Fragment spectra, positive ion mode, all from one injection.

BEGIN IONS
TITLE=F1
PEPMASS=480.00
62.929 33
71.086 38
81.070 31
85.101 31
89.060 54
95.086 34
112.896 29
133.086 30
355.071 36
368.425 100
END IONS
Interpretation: Low-mass fragments fit 133.086 C6H13O3+, 95.086 C7H11+, 89.060 C4H9O2+, 85.101 C6H13+, 81.070 C6H9+, 71.086 C5H11+. Often a marker: 133.086 (polyethylene glycol unit), 89.060 (polyethylene glycol unit); isomers are possible. Observed at 28.6 min.

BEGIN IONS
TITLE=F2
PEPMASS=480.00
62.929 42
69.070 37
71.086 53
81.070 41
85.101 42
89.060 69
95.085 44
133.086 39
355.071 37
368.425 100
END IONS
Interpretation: Low-mass fragments fit 133.086 C6H13O3+, 95.085 C7H11+, 89.060 C4H9O2+, 85.101 C6H13+, 81.070 C6H9+, 71.086 C5H11+, 69.070 C5H9+. Often a marker: 133.086 (polyethylene glycol unit), 89.060 (polyethylene glycol unit); isomers are possible. Observed at 28.6 min.

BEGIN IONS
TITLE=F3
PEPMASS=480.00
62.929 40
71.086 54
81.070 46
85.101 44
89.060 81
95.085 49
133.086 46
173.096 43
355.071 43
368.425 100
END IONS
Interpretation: Low-mass fragments fit 133.086 C6H13O3+, 95.085 C7H11+, 89.060 C4H9O2+, 85.101 C6H13+, 81.070 C6H9+, 71.086 C5H11+. Often a marker: 133.086 (polyethylene glycol unit), 89.060 (polyethylene glycol unit); isomers are possible. Observed at 28.6 min.

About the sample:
Organism listed for the study: Water
Study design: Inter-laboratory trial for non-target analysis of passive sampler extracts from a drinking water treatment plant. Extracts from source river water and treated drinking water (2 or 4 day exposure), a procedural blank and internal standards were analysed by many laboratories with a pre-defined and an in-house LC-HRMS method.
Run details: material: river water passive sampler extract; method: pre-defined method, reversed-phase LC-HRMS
